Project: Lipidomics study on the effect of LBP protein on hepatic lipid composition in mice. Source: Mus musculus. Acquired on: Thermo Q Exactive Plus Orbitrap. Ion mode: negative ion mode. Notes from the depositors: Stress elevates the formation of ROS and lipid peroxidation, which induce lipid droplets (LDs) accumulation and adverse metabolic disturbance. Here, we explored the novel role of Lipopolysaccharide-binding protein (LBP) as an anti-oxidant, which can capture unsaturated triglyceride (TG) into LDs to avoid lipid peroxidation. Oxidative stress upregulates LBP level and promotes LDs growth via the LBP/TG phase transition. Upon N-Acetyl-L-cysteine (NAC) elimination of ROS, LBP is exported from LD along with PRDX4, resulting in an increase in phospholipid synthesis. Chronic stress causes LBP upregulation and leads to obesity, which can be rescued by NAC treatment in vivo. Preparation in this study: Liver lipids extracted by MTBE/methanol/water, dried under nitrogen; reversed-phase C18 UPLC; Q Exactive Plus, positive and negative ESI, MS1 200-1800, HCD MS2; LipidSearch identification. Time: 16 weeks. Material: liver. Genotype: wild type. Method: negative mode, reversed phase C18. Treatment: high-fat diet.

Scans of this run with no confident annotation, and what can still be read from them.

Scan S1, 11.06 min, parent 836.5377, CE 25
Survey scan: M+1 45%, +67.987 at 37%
283.2622 ... 33 C18H35O2-
305.2463 ... 100 C20H33O2-
480.3045 ... 6
768.5500 ... 43 C43H79NO8P- (CHNaO2 lost)
Which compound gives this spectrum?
Likely the lipid PE 38:3 (C43H80NO8P, [M-H+HCOONa]-). This ion alone may not settle the call.

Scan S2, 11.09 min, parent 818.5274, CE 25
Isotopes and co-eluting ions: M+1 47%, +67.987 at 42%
259.2412 ... 5 C19H31-
303.2306 ... 100 C20H31O2-
446.3010 ... 5
464.3118 ... 14
750.5401 ... 40 C43H77NO7P- (CHNaO2 lost)
Which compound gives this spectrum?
Likely the lipid PE O-38:5 (C43H78NO7P, [M-H+HCOONa]-). This ion alone may not settle the call.

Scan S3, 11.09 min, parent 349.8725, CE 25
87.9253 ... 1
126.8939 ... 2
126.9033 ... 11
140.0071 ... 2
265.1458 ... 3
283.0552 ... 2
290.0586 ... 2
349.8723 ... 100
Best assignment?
Reads as inorganic or metal-containing ion. A better scan would help confirm this.

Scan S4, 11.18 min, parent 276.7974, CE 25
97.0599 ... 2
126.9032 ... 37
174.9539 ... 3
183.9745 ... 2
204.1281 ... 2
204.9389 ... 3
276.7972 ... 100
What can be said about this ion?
Reads as inorganic or metal-containing ion. A better scan would help confirm this.

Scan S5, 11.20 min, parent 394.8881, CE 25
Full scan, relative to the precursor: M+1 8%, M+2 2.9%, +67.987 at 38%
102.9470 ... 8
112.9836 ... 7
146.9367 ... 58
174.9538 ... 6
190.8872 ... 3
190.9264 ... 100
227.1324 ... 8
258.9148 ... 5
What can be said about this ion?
Reads as inorganic or metal-containing ion.

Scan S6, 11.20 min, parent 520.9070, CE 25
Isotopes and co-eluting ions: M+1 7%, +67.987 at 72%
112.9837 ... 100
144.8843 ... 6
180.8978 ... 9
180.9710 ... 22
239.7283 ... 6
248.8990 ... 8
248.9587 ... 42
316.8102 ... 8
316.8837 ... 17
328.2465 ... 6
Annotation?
Reads as inorganic or metal-containing ion.

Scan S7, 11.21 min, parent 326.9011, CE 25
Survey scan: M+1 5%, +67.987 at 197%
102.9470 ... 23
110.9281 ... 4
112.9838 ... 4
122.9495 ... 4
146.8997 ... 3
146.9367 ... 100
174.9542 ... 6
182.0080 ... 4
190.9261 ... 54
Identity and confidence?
Reads as inorganic or metal-containing ion.

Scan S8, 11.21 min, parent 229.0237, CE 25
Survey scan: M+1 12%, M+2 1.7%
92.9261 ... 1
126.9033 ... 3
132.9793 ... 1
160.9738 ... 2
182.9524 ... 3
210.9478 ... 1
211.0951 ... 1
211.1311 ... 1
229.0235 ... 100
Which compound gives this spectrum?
Reads as inorganic or metal-containing ion.
